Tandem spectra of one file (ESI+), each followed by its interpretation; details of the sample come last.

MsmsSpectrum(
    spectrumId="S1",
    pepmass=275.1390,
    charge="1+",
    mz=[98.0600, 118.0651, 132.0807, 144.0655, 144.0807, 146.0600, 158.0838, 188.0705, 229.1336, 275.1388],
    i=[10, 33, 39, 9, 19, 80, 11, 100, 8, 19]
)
[M+H]+ of C15H18N2O3; a weak lead is 3-(1H-indol-3-yl)-2-(2-methylpropanamido)propanoic acid, CC(C)C(=O)NC(Cc1c[nH]c2ccccc12)C(=O)O or something close to it. Class: Indoles and derivatives. Estimated probability 0.52. RT = 3.6 min.
Peak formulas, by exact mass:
  98.0600 = C5H8NO+ (C10H11NO2 lost)
  118.0651 = C8H8N+ (C7H11NO3 lost)
  132.0807 = C9H10N+ (C6H9NO3 lost)
  144.0655 = C6H10NO3+ (C9H9N lost)
  144.0807 = C10H10N+ (C5H9NO3 lost)
  146.0600 = C9H8NO+ (C6H11NO2 lost)
  158.0838 = C10H10N2+•
  188.0705 = C11H10NO2+ (C4H9NO lost)
  229.1336 = C14H17N2O+ (CH2O2 lost)
  275.1388 = C15H19N2O3+ precursor

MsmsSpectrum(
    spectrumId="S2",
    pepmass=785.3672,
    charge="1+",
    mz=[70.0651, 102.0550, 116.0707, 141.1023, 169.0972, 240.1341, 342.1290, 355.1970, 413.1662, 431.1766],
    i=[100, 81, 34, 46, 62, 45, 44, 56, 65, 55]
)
Small ions: 169.0972 C8H13N2O2+, 141.1023 C7H13N2O+, 116.0707 C5H10NO2+, 102.0550 C4H8NO2+, 70.0651 C4H8N+. No confident formula. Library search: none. RT = 3.7 min

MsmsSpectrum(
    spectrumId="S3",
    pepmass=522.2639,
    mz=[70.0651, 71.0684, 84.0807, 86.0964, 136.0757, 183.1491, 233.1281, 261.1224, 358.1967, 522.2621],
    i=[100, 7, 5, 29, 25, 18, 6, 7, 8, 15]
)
C25H37N4O8+; most likely C25H36N4O8 as [M+H]+. No structure assigned. Class: Polypeptides. What was isolated is the M+1 isotope of that ion. Estimated probability 0.82. RT = 3.7 min

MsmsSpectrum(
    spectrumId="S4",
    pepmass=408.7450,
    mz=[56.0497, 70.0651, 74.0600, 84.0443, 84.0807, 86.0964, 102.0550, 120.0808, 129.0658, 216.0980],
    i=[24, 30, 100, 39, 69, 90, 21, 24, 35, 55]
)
Small ions: 129.0658 C5H9N2O2+, 120.0808 C8H10N+, 102.0550 C4H8NO2+, 86.0964 C5H12N+, 84.0807 C5H10N+, 84.0443 C4H6NO+, 74.0600 C3H8NO+, 70.0651 C4H8N+, 56.0497 C3H6N+. No confident formula. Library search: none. RT = 3.7 min

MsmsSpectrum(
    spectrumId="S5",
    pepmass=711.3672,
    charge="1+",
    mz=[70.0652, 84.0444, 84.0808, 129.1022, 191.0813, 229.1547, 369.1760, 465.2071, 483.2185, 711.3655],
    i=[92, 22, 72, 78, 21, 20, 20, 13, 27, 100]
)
C31H51N8O11+; most likely C31H50N8O11 as [M+H]+. No structure assigned. Estimated probability 0.78. RT = 3.7 min.
Peak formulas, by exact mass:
  70.0652 = C4H8N+
  84.0444 = C4H6NO+
  84.0808 = C5H10N+
  129.1022 = C6H13N2O+
  191.0813 = C10H11N2O2+
  229.1547 = C11H21N2O3+
  483.2185 = C20H31N6O8+
  711.3655 = C31H51N8O11+ precursor

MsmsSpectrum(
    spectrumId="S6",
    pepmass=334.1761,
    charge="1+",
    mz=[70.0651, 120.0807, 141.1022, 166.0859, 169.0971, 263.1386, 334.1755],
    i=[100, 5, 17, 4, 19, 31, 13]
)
[M+H]+ of C17H23N3O4; probably Ala-Pro-Phe, CC(N)C(=O)N1CCCC1C(=O)NC(Cc1ccccc1)C(=O)O or a near isomer. Class: Polypeptides. Estimated probability 0.75. RT = 3.8 min.
Peak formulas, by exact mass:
  70.0651 = C4H8N+
  120.0807 = C8H10N+
  141.1022 = C7H13N2O+ (C10H11NO3 lost)
  166.0859 = C9H12NO2+ (C8H12N2O2 lost)
  169.0971 = C8H13N2O2+ (C9H11NO2 lost)
  263.1386 = C14H19N2O3+ (C3H5NO lost)
  334.1755 = C17H24N3O4+ precursor
Ranked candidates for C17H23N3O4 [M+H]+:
  Ala-Pro-Phe, CC(N)C(=O)N1CCCC1C(=O)NC(Cc1ccccc1)C(=O)O 0.75
  other 0.25

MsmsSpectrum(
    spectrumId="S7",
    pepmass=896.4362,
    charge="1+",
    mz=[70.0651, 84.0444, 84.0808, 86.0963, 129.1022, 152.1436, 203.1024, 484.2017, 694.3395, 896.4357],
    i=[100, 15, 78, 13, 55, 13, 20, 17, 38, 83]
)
Best ion formula, uncertain: C39H62N9O15+. Estimated probability 0.56. RT = 3.8 min.
Peak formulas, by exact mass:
  70.0651 = C4H8N+
  84.0444 = C4H6NO+
  84.0808 = C5H10N+
  86.0963 = C5H12N+
  129.1022 = C6H13N2O+
  152.1436 = C10H18N+
  203.1024 = C8H15N2O4+
  896.4357 = C39H62N9O15+ precursor

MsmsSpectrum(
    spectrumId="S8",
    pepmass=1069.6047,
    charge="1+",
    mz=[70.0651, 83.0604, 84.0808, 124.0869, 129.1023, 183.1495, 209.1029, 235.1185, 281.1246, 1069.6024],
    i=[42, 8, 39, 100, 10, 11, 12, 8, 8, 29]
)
Small ions: 129.1023 C6H13N2O+, 124.0869 C6H10N3+, 84.0808 C5H10N+, 83.0604 C4H7N2+, 70.0651 C4H8N+. No confident formula. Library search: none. RT = 3.8 min

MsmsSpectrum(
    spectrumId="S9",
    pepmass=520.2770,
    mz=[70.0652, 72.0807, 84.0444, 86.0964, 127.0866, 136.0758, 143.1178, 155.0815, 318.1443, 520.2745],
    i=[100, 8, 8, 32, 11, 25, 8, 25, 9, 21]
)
C25H38N5O7+; most likely C25H37N5O7 as [M+H]+. No structure assigned. Class: Polypeptides. This scan alone may not settle the call. Estimated probability 0.91. RT = 3.9 min.
Peak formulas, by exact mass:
  70.0652 = C4H8N+
  72.0807 = C4H10N+
  84.0444 = C4H6NO+
  86.0964 = C5H12N+
  127.0866 = C6H11N2O+
  136.0758 = C8H10NO+
  143.1178 = C7H15N2O+
  155.0815 = C7H11N2O2+
  318.1443 = C16H20N3O4+
  520.2745 = C25H38N5O7+ precursor

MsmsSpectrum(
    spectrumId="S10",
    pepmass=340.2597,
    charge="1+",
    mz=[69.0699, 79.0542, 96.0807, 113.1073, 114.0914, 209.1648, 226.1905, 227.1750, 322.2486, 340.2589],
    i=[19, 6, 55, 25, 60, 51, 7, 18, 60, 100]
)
[M+H]+ of C18H33N3O3, probably O=C1CCCCCNC(=O)CCCCCNC(=O)CCCCCN1. Class: Lactams. Estimated probability 0.75. RT = 3.9 min.
Peak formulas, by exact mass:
  69.0699 = C5H9+
  79.0542 = C6H7+
  96.0807 = C6H10N+
  113.1073 = C6H13N2+
  114.0914 = C6H12NO+
  209.1648 = C12H21N2O+ (C6H13NO2 lost)
  226.1905 = C12H24N3O+ (C6H10O2 lost)
  227.1750 = C12H23N2O2+ (C6H11NO lost)
  322.2486 = C18H32N3O2+ (H2O lost)
  340.2589 = C18H34N3O3+ precursor
Ranked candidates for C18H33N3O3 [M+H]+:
  O=C1CCCCCNC(=O)CCCCCNC(=O)CCCCCN1 0.75
  other 0.25

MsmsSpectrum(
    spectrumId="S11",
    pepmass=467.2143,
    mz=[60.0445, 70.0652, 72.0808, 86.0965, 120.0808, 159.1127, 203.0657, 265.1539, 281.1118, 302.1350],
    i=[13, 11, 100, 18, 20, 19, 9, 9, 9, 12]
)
C21H31N4O8+; most likely C21H30N4O8 as [M+H]+. No structure assigned. Estimated probability 0.80. RT = 3.9 min.
Peak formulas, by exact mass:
  60.0445 = C2H6NO+
  70.0652 = C4H8N+
  72.0808 = C4H10N+
  86.0965 = C5H12N+
  120.0808 = C8H10N+
  159.1127 = C7H15N2O2+
  203.0657 = C7H11N2O5+
  265.1539 = C14H21N2O3+
  302.1350 = C12H20N3O6+ (C9H11NO2 lost)
Ranked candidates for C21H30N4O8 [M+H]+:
  CC(C)C(N)C(=O)NC(CO)C(=O)NC(CC(=O)O)C(=O)NC(Cc1ccccc1)C(=O)O (in silico) 0.09
  CC(C)C(NC(=O)C(CO)NC(=O)C(N)CC(=O)O)C(=O)NC(Cc1ccccc1)C(=O)O (in silico) 0.04
  CC(C)C(NC(=O)C(N)CO)C(=O)NC(CC(=O)O)C(=O)NC(Cc1ccccc1)C(=O)O (in silico) 0.03
  other 0.84

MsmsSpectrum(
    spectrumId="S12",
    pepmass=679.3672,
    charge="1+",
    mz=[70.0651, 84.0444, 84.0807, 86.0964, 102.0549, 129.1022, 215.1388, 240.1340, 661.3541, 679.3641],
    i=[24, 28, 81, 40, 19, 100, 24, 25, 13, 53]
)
Best ion formula, uncertain: C32H51N6O10+. Estimated probability 0.55. RT = 4.0 min.
Peak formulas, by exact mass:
  70.0651 = C4H8N+
  84.0444 = C4H6NO+
  84.0807 = C5H10N+
  86.0964 = C5H12N+
  102.0549 = C4H8NO2+
  129.1022 = C6H13N2O+
  215.1388 = C10H19N2O3+
  240.1340 = C11H18N3O3+
  661.3541 = C32H49N6O9+ (H2O lost)
  679.3641 = C32H51N6O10+ precursor

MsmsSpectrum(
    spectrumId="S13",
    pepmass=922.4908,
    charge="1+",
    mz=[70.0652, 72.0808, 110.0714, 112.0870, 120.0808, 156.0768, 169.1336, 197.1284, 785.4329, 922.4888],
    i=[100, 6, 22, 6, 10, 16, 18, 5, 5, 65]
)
Best ion formula, uncertain: C42H68N9O14+. This ion alone may not settle the call. Estimated probability 0.71. RT = 4.0 min.
Peak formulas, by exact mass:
  70.0652 = C4H8N+
  72.0808 = C4H10N+
  110.0714 = C5H8N3+
  112.0870 = C5H10N3+
  120.0808 = C8H10N+
  156.0768 = C6H10N3O2+
  169.1336 = C9H17N2O+
  197.1284 = C10H17N2O2+
  922.4888 = C42H68N9O14+ precursor

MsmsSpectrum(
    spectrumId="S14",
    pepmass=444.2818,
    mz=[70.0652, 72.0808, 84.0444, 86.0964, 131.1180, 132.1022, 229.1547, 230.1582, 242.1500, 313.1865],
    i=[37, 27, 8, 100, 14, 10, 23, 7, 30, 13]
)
Best ion formula, uncertain: C20H38N5O6+. Estimated probability 0.69. RT = 4.1 min.
Peak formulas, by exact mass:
  70.0652 = C4H8N+
  72.0808 = C4H10N+
  84.0444 = C4H6NO+
  86.0964 = C5H12N+
  131.1180 = C6H15N2O+
  132.1022 = C6H14NO2+
  229.1547 = C11H21N2O3+
  242.1500 = C11H20N3O3+
  313.1865 = C14H25N4O4+ (C6H13NO2 lost)

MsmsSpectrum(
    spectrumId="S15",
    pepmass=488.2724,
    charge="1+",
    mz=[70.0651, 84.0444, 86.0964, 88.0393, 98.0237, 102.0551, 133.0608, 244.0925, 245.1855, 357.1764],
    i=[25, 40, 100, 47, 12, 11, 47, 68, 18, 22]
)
[M+H]+ of C21H37N5O8; a weak lead is Asp-Leu-Leu-Gln, CC(C)CC(NC(=O)C(N)CC(=O)O)C(=O)NC(CC(C)C)C(=O)NC(CCC(N)=O)C(=O)O or something close to it. Estimated probability 0.51. RT = 4.1 min.
Peak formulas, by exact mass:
  70.0651 = C4H8N+
  84.0444 = C4H6NO+
  86.0964 = C5H12N+
  88.0393 = C3H6NO2+
  98.0237 = C4H4NO2+
  102.0551 = C4H8NO2+
  133.0608 = C4H9N2O3+
  244.0925 = C9H14N3O5+
  245.1855 = C12H25N2O3+
  357.1764 = C15H25N4O6+ (C6H13NO2 lost)

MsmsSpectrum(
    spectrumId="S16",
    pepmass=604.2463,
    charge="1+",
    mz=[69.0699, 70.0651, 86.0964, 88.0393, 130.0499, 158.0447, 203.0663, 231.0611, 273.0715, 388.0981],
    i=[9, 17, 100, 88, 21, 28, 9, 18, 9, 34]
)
Small ions: 130.0499 C5H8NO3+, 88.0393 C3H6NO2+, 86.0964 C5H12N+, 70.0651 C4H8N+, 69.0699 C5H9+. No confident formula. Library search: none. RT = 4.2 min

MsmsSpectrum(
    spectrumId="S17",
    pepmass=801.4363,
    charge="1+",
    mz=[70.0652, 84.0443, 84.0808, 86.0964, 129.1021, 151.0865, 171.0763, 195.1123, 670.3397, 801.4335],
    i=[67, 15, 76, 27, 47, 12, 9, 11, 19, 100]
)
Best ion formula, uncertain: C35H61N8O13+. Class: Polypeptides. Estimated probability 0.70. RT = 4.2 min.
Peak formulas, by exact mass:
  70.0652 = C4H8N+
  84.0443 = C4H6NO+
  84.0808 = C5H10N+
  86.0964 = C5H12N+
  129.1021 = C6H13N2O+
  151.0865 = C8H11N2O+
  171.0763 = C7H11N2O3+
  195.1123 = C10H15N2O2+
  670.3397 = C29H48N7O11+ (C6H13NO2 lost)
  801.4335 = C35H61N8O13+ precursor

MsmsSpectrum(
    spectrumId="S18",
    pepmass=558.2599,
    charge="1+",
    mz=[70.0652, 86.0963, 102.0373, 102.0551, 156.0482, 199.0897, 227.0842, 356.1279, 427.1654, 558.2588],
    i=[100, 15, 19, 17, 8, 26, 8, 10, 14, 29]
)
Small ions: 102.0551 C4H8NO2+, 86.0963 C5H12N+, 70.0652 C4H8N+. No confident formula. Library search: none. RT = 4.2 min

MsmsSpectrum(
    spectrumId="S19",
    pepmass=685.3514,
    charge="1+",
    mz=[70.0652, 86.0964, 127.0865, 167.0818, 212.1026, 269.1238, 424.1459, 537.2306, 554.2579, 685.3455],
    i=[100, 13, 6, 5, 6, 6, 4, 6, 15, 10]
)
Best ion formula, uncertain: C29H49N8O11+. This ion alone may not settle the call. Estimated probability 0.63. RT = 4.2 min.
Peak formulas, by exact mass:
  70.0652 = C4H8N+
  86.0964 = C5H12N+
  127.0865 = C6H11N2O+
  167.0818 = C8H11N2O2+
  212.1026 = C9H14N3O3+
  685.3455 = C29H49N8O11+ precursor

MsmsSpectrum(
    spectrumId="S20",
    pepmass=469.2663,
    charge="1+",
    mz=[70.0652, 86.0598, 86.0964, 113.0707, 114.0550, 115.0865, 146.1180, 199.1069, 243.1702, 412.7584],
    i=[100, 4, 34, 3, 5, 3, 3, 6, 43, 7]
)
Small ions: 114.0550 C5H8NO2+, 86.0964 C5H12N+, 70.0652 C4H8N+. Ranked ion formulas (unconfirmed): C22H37N4O7+ (score 0.13, explains 87%). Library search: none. RT = 4.2 min

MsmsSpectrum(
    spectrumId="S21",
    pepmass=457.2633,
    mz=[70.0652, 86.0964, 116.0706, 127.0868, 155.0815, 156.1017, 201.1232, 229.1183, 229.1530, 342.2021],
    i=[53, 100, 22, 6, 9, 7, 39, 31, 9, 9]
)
Small ions: 155.0815 C7H11N2O2+, 127.0868 C6H11N2O+, 116.0706 C5H10NO2+, 86.0964 C5H12N+, 70.0652 C4H8N+. No confident formula. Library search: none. RT = 4.2 min

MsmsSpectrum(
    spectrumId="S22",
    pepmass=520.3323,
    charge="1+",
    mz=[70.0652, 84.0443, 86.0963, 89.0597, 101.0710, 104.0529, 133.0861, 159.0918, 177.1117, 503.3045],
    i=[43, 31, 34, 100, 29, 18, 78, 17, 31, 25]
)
Best ion formula, uncertain: C22H50NO12+. Class: Organooxygen compounds. Estimated probability 0.81. RT = 4.3 min.
Peak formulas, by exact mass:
  89.0597 = C4H9O2+
  133.0861 = C6H13O3+
  177.1117 = C8H17O4+
  503.3045 = C22H47O12+ (NH3 lost)

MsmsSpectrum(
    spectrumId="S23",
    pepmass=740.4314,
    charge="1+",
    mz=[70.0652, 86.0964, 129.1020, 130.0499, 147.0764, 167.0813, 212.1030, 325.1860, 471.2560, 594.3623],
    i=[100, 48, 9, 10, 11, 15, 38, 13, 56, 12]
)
Small ions: 147.0764 C5H11N2O3+, 130.0499 C5H8NO3+, 86.0964 C5H12N+, 70.0652 C4H8N+. No confident formula. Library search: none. RT = 4.3 min

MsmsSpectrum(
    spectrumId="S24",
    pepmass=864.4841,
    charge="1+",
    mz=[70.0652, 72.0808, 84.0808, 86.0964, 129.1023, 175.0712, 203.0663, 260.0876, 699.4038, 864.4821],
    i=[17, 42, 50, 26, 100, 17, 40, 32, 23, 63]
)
Small ions: 129.1023 C6H13N2O+, 86.0964 C5H12N+, 84.0808 C5H10N+, 72.0808 C4H10N+, 70.0652 C4H8N+. No confident formula. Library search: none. RT = 4.3 min

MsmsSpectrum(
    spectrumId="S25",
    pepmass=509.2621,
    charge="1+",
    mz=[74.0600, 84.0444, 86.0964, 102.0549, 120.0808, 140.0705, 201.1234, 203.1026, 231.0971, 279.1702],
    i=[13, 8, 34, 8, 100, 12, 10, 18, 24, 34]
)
Small ions: 140.0705 C7H10NO2+, 120.0808 C8H10N+, 102.0549 C4H8NO2+, 86.0964 C5H12N+, 84.0444 C4H6NO+, 74.0600 C3H8NO+. No confident formula. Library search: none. RT = 4.3 min

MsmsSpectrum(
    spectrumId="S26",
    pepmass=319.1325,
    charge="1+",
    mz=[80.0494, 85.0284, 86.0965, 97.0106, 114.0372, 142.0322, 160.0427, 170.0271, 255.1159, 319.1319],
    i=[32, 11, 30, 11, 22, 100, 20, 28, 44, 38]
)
Losses from the precursor: CH2O2 + H2O to 255.1159. Ranked ion formulas (unconfirmed): C13H23N2O5S+ (score 0.80, explains 97%). The first would be C13H22N2O5S as [M+H]+. Assuming C13H23N2O5S+: main product ions: 255.1159 C12H19N2O2S+, 170.0271 C7H8NO2S+, 160.0427 C6H10NO2S+, 142.0322 C6H8NOS+, 114.0372 C5H8NS+, 97.0106 C5H5S+, 86.0965 C5H12N+, 85.0284 C4H5O2+, 80.0494 C5H6N+. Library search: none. RT = 4.3 min

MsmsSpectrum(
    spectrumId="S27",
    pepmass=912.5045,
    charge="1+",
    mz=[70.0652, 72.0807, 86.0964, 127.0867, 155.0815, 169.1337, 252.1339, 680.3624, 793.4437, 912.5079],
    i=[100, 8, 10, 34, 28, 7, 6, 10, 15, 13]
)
C41H70N9O14+; most likely C41H69N9O14 as [M+H]+. No structure assigned. Class: Polypeptides. This scan alone may not settle the call. Estimated probability 0.82. RT = 4.3 min.
Peak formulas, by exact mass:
  70.0652 = C4H8N+
  72.0807 = C4H10N+
  86.0964 = C5H12N+
  127.0867 = C6H11N2O+
  155.0815 = C7H11N2O2+
  169.1337 = C9H17N2O+
  252.1339 = C12H18N3O3+
  793.4437 = C37H61N8O11+ (C4H9NO3 lost)
  912.5079 = C41H70N9O14+ precursor

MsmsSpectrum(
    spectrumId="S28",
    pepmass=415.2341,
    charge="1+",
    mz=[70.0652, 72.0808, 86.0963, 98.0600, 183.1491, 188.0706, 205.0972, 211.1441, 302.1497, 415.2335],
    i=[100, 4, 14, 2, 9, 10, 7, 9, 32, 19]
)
[M+H]+ of C22H30N4O4; a weak lead is CCC(C)C(N)C(=O)N1CCCC1C(=O)NC(Cc1c[nH]c2ccccc12)C(=O)O or something close to it. Class: Carboxylic acids and derivatives. Estimated probability 0.52. RT = 4.4 min.
Peak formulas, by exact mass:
  70.0652 = C4H8N+
  72.0808 = C4H10N+
  86.0963 = C5H12N+
  183.1491 = C10H19N2O+
  188.0706 = C11H10NO2+
  205.0972 = C11H13N2O2+
  211.1441 = C11H19N2O2+
  302.1497 = C16H20N3O3+ (C6H11NO lost)
  415.2335 = C22H31N4O4+ precursor
Ranked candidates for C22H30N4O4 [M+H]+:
  CC(C)CC(N)C(=O)N1CCCC1C(=O)NC(Cc1c[nH]c2ccccc12)C(=O)O 0.17
  CCC(C)C(N)C(=O)N1CCCC1C(=O)NC(Cc1c[nH]c2ccccc12)C(=O)O 0.06
  other 0.77

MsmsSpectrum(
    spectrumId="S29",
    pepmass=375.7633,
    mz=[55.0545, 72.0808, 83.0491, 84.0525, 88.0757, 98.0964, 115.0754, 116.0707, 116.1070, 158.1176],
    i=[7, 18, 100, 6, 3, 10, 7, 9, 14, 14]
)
Small ions: 158.1176 C8H16NO2+, 116.1070 C6H14NO+, 116.0707 C5H10NO2+, 115.0754 C6H11O2+, 98.0964 C6H12N+, 83.0491 C5H7O+, 72.0808 C4H10N+, 55.0545 C4H7+. No confident formula. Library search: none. RT = 4.4 min

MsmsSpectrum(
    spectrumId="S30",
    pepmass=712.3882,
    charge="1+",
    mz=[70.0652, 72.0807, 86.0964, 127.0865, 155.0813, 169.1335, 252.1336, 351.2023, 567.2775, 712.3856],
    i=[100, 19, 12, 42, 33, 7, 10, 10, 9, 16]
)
Small ions: 169.1335 C9H17N2O+, 127.0865 C6H11N2O+, 86.0964 C5H12N+, 72.0807 C4H10N+, 70.0652 C4H8N+. No confident formula. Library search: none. RT = 4.4 min

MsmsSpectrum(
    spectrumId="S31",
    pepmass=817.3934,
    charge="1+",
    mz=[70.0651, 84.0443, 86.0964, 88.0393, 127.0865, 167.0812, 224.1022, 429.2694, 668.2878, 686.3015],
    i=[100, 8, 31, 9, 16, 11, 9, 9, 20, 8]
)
Best ion formula, uncertain: C34H57N8O15+. Estimated probability 0.51. RT = 4.4 min.
Peak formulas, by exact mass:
  70.0651 = C4H8N+
  84.0443 = C4H6NO+
  86.0964 = C5H12N+
  88.0393 = C3H6NO2+
  127.0865 = C6H11N2O+
  167.0812 = C8H11N2O2+
  224.1022 = C10H14N3O3+
  668.2878 = C28H42N7O12+ (C6H15NO3 lost)

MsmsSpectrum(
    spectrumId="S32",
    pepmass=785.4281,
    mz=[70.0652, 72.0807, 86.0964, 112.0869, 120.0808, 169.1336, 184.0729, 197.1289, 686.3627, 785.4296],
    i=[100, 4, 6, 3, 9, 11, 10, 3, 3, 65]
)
Small ions: 169.1336 C9H17N2O+, 120.0808 C8H10N+, 86.0964 C5H12N+, 70.0652 C4H8N+. No confident formula. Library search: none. RT = 4.5 min

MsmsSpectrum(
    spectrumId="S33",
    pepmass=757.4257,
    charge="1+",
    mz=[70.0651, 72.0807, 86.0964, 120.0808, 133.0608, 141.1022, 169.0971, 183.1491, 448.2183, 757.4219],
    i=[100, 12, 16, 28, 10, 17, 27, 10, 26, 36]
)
[M+H]+ of C37H56N8O9; a weak lead is CC(C)CC(N)C(=O)N1CCCC1C(=O)NC(C(=O)N1CCCC1C(=O)NC(C)C(=O)NC(Cc1ccccc1)C(=O)NC(CC(N)=O)C(=O)O)C(C)C or something close to it. Estimated probability 0.51. RT = 4.5 min.
Peak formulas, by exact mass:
  70.0651 = C4H8N+
  72.0807 = C4H10N+
  86.0964 = C5H12N+
  120.0808 = C8H10N+
  133.0608 = C4H9N2O3+
  141.1022 = C7H13N2O+
  169.0971 = C8H13N2O2+
  183.1491 = C10H19N2O+
  448.2183 = C21H30N5O6+
  757.4219 = C37H57N8O9+ precursor
Ranked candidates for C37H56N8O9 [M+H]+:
  CC(C)CC(N)C(=O)N1CCCC1C(=O)NC(C(=O)N1CCCC1C(=O)NC(C)C(=O)NC(Cc1ccccc1)C(=O)NC(CC(N)=O)C(=O)O)C(C)C 0.40
  CC(C)CC(NC(=O)C1CCCN1C(=O)C(N)C(C)C)C(=O)N1CCCC1C(=O)NC(C)C(=O)NC(Cc1ccccc1)C(=O)NC(CC(N)=O)C(=O)O (in silico) 0.03
  other 0.57

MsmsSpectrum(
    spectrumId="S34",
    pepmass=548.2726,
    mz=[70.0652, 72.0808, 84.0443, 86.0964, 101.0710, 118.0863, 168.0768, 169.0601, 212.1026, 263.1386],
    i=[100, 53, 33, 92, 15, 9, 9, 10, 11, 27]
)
Best ion formula, uncertain: C26H38N5O8+. This ion alone may not settle the call. Estimated probability 0.85. RT = 4.5 min.
Peak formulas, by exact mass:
  70.0652 = C4H8N+
  72.0808 = C4H10N+
  84.0443 = C4H6NO+
  86.0964 = C5H12N+
  101.0710 = C4H9N2O+
  118.0863 = C5H12NO2+
  168.0768 = C7H10N3O2+
  169.0601 = C7H9N2O3+
  212.1026 = C9H14N3O3+
  263.1386 = C14H19N2O3+

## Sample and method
Source: Homo sapiens
Instrument: Q Exactive
Clinical group: cystic fibrosis
Treatment: before Trikafta
Project: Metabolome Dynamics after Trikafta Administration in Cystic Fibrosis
Keywords: Cystic fibrosis, TRIKAFTA
